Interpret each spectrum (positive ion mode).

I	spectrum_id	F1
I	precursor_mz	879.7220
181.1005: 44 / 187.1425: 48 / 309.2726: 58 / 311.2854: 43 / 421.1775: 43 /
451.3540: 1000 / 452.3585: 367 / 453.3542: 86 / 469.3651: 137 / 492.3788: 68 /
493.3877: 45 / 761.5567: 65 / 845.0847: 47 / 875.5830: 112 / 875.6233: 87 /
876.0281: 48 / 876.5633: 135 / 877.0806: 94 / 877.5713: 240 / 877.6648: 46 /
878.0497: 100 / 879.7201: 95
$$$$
Tentative composition C58H96NaO4+. This scan alone may not settle the call. RT = 504 s.
Fragment ions: 181.1005: C14H13+; 879.7201: precursor

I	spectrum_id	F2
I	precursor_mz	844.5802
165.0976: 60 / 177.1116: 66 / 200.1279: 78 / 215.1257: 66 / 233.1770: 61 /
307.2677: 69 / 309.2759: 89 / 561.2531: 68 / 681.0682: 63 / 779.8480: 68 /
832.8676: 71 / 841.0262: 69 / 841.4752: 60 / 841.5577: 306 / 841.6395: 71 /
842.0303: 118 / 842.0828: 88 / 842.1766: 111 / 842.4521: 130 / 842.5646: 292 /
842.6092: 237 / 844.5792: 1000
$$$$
Tentative composition C47H84NNaO8P+. This ion alone may not settle the call. RT = 520 s

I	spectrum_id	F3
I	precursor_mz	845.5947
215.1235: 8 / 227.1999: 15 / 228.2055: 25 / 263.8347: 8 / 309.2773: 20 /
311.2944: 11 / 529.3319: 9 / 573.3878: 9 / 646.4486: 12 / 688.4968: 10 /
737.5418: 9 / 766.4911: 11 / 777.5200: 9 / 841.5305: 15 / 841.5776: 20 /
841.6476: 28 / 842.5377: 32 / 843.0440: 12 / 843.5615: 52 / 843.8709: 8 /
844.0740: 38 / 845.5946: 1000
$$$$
Tentative composition C44H86NaO13+. This scan alone may not settle the call. RT = 522 s

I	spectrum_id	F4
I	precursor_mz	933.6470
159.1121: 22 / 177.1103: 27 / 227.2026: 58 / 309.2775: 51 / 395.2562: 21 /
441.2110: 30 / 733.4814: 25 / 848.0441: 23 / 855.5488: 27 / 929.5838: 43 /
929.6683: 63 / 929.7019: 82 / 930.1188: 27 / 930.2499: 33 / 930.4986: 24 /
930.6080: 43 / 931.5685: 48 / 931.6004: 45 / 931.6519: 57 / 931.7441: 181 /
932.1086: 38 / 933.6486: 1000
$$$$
Tentative composition C48H94NaO15+. This ion alone may not settle the call. RT = 517 s

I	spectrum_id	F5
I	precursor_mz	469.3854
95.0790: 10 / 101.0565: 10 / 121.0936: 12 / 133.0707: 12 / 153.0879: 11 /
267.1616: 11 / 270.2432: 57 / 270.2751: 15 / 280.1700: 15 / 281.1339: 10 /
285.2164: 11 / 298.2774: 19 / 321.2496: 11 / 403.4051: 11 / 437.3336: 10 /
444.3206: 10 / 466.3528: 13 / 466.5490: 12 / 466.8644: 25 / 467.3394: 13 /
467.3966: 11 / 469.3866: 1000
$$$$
Tentative composition C26H54NaO5+. This ion alone may not settle the call. RT = 503 s

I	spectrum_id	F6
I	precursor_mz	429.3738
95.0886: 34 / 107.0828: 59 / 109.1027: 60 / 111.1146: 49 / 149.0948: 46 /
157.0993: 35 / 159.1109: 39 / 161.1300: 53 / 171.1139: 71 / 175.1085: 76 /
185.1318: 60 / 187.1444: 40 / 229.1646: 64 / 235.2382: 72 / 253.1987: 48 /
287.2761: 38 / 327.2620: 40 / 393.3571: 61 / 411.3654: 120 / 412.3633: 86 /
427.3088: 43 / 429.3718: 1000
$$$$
Composition C29H49O2+; not identified further. This scan alone may not settle the call. RT = 501 s

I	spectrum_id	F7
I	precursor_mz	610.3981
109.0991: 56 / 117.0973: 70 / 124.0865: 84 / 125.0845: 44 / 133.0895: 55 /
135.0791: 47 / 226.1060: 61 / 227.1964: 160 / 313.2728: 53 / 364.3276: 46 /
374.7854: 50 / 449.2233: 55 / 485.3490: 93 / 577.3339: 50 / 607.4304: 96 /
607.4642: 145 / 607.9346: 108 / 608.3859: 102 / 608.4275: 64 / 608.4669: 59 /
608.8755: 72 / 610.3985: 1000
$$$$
Formula: undetermined. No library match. RT = 504 s

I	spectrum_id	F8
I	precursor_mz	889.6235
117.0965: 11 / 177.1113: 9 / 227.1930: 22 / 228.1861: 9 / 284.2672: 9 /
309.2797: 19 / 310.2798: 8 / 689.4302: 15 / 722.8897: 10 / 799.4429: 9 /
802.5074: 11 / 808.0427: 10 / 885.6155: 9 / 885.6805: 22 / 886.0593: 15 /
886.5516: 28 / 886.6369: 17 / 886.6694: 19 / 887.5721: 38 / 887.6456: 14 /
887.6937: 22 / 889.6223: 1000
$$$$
Tentative composition C46H90NaO14+. This scan alone may not settle the call. RT = 519 s

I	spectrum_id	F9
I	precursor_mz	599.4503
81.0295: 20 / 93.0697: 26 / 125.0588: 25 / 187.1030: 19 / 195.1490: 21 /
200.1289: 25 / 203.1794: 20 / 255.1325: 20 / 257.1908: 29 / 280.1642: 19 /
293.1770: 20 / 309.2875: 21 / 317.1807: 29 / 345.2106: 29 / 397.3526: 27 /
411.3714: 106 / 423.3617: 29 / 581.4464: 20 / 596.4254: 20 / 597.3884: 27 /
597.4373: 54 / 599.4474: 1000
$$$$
Fragments with one fitting formula: 93.0697 C7H9+. Formula: undetermined. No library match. RT = 511 s

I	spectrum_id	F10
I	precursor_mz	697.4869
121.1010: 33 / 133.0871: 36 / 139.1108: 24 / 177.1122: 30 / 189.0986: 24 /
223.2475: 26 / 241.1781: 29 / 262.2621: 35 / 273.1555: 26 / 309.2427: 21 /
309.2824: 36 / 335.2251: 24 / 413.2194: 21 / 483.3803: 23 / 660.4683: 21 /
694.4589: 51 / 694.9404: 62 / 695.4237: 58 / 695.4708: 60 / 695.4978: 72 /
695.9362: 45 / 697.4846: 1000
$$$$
Fragments with one fitting formula: 121.1010 C9H13+. Formula: undetermined. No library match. RT = 500 s

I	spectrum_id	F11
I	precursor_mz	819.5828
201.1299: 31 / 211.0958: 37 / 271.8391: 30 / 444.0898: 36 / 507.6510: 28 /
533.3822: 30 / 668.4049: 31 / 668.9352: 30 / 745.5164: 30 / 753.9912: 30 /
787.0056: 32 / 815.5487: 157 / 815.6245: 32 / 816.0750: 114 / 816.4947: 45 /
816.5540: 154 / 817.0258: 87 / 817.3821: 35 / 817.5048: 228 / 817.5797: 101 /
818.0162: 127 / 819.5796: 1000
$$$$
Tentative composition C46H85NaO8P+. This ion alone may not settle the call. RT = 504 s

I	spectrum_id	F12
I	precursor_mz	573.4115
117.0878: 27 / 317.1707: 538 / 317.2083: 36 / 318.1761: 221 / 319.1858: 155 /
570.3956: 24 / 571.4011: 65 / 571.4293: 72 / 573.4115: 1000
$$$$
Tentative composition C35H57O6+. This scan alone may not settle the call. RT = 514 s

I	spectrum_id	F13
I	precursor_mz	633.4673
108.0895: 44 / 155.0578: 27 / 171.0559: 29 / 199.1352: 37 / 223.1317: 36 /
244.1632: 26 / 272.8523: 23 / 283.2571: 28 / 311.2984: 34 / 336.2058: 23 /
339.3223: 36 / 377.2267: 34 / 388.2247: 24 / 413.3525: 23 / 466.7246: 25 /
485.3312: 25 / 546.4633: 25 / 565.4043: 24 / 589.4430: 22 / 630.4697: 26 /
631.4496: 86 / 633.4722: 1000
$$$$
Tentative composition C38H65O7+. This scan alone may not settle the call. RT = 509 s

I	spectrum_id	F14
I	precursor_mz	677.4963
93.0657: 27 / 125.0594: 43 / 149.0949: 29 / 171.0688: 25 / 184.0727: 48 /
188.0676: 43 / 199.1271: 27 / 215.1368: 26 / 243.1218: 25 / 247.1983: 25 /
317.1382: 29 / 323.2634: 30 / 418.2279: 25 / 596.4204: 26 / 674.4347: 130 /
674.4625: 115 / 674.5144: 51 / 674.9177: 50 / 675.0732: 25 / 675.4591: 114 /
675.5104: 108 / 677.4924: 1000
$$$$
Fragments with one fitting formula: 125.0594 C7H9O2+. Formula: undetermined. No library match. RT = 505 s

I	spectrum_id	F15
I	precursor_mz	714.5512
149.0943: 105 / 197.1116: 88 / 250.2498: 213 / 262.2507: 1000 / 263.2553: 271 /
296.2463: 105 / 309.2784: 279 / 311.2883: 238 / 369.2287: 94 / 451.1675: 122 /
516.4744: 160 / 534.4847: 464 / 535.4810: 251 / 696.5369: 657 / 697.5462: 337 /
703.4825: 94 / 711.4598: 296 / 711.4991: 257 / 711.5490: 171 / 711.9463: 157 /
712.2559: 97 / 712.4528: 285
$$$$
Likely the lipid HexCer 34:2;O3 (C40H75NO9, [M+H]+). RT = 503 s.
Fragment ions: 262.2507: C18H32N+; 309.2784: C20H37O2+; 516.4744: C34H62NO2+ (C6H14O7 lost); 534.4847: C34H64NO3+ (C6H12O6 lost); 696.5369: C40H74NO8+ (H2O lost); 697.5462: C40H75NO8+•

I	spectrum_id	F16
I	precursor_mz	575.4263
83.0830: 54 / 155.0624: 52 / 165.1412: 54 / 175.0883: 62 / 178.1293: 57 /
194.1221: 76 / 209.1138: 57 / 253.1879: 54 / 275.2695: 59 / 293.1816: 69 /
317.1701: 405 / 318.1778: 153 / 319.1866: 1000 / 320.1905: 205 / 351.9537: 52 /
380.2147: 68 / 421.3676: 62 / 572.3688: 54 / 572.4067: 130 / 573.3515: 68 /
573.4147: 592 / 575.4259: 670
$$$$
Tentative composition C35H59O6+. This scan alone may not settle the call. Much of the strong signal is not assigned to this ion. RT = 516 s

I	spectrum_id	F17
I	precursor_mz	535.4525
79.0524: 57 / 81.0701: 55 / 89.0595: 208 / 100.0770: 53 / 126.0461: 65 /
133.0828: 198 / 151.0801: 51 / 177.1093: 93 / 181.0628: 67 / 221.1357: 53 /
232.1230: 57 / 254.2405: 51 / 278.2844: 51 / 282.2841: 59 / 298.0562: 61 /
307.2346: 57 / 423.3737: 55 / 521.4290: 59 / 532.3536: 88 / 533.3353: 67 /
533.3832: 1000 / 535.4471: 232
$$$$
Tentative composition C30H63O7+. This scan alone may not settle the call. Much of the strong signal is not assigned to this ion. RT = 501 s

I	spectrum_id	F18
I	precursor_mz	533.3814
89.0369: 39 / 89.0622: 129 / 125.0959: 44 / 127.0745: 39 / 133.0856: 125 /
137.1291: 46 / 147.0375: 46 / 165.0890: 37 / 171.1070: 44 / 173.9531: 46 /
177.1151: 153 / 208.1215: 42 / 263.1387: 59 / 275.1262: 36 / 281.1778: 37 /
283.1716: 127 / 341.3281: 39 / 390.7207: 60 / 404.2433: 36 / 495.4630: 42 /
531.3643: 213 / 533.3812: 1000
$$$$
Tentative composition C32H53O6+. This scan alone may not settle the call. RT = 500 s

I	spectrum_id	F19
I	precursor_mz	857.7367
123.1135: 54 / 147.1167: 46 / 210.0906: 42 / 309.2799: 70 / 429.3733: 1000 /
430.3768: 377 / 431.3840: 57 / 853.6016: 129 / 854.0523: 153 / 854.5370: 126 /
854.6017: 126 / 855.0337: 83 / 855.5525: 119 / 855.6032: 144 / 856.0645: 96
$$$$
Tentative composition C58H97O4+. This scan alone may not settle the call. RT = 505 s

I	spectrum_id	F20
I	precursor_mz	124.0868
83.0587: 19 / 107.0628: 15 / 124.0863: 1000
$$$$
Composition C6H10N3+; not identified further. This scan alone may not settle the call. RT = 514 s

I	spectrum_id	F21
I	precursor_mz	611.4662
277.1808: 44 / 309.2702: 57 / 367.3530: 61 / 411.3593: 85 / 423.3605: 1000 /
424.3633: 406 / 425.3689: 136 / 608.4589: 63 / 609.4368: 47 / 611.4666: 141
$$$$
Likely formula C39H62O5 ([M+H]+, ion C39H63O5+). Likely class: Prenol lipids. This scan alone may not settle the call. RT = 515 s.
Fragment ions: 411.3593: C29H47O+; 423.3605: C30H47O+ (C9H16O4 lost); 611.4666: precursor

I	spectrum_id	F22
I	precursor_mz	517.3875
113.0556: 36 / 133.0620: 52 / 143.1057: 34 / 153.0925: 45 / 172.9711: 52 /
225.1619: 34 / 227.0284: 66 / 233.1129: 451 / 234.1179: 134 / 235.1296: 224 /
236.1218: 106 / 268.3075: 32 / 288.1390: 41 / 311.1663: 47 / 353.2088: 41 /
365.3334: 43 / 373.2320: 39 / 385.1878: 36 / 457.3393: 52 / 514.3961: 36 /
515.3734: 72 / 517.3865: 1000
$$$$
Tentative composition C32H53O5+. This scan alone may not settle the call. RT = 516 s
